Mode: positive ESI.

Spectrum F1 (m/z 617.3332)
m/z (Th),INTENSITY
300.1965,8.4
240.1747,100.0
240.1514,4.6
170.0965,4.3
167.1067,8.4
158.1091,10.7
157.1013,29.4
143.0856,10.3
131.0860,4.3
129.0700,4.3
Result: Low-mass fragments fit 157.1013 C12H13+, 143.0856 C11H11+. Retention 4.9 min.

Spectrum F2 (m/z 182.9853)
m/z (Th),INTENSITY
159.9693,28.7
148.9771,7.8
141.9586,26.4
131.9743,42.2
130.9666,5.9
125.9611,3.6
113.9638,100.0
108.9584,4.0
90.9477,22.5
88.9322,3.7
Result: Reads as inorganic or metal-containing ion. Retention 5.0 min.

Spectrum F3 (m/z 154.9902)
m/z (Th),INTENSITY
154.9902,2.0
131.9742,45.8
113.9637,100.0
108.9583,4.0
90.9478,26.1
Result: Reads as inorganic or metal-containing ion. Retention 4.8 min.

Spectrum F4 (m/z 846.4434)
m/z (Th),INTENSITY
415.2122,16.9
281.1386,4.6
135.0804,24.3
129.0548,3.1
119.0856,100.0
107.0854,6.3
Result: Low-mass fragments fit 135.0804 C9H11O+, 119.0856 C9H11+, 107.0854 C8H11+. Retention 4.8 min.

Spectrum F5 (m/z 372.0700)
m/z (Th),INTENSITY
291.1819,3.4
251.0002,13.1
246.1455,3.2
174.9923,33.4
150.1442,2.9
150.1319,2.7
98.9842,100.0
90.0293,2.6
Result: Unknown. Retention 4.6 min.

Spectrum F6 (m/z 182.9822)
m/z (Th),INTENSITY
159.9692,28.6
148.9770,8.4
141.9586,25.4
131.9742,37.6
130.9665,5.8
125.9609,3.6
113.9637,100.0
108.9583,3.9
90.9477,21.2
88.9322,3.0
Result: Reads as inorganic or metal-containing ion. Retention 4.8 min.

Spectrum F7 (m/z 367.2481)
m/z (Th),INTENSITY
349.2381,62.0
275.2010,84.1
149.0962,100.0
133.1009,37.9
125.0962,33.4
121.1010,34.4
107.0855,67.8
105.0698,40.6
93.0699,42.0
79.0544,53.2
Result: Tentatively the lipid MG 18:4;O (C21H34O5, [M+H]+). Retention 5.0 min.
Peak assignments: 349.2381 = C21H33O4+ (loss of H2O) | 275.2010 = C18H27O2+ (loss of C3H8O3) | 149.0962 = C10H13O+ | 133.1009 = C10H13+ | 125.0962 = C8H13O+ | 121.1010 = C9H13+ | 107.0855 = C8H11+ | 105.0698 = C8H9+ | 93.0699 = C7H9+ | 79.0544 = C6H7+

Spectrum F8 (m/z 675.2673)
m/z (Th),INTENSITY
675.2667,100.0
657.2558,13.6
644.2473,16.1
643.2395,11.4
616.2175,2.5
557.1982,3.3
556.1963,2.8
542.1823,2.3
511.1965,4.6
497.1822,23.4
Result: Losses from the precursor: H2O to 657.2558, CH4O to 643.2395. Formula candidates: C32H40FN4O11+ (100% of fragment height); C35H39N4O10+ (97% of fragment height). The first would be C32H39FN4O11 as [M+H]+. Under C32H40FN4O11+: assigned ions: 657.2558 C32H38FN4O10+, 643.2395 C31H36FN4O10+, 616.2175 C31H35FNO11+. Retention 4.7 min.

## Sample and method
Source: Cucumis melo (melon)
Acquired on: Q Exactive
Time: 5 days
Treatment: Pseudomonas chlororaphis 1606 alone
Material: leaves
Study: bacterized leaves
Tags: Leaves changes after bacterization
Repository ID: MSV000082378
